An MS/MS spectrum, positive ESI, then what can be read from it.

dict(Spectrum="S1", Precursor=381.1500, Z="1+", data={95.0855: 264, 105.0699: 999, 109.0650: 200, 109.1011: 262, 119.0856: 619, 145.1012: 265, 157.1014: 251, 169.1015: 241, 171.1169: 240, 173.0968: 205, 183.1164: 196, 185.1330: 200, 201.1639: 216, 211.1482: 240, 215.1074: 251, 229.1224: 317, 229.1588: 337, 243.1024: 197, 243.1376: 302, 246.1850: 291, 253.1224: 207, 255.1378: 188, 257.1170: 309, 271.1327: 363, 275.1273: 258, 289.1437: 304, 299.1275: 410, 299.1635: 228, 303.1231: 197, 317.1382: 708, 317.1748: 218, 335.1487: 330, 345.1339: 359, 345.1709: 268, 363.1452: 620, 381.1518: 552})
Low-mass fragments fit 171.1169 C13H15+, 169.1015 C13H13+, 157.1014 C12H13+, 119.0856 C9H11+, 109.1011 C8H13+, 109.0650 C7H9O+, 105.0699 C8H9+, 95.0855 C7H11+. tR 5.2 min.

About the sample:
Source given for the study: environmental samples
Instrument: Q Exactive
Method: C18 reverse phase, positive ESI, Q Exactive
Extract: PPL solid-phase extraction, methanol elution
Material: seawater dissolved organic matter
Dataset: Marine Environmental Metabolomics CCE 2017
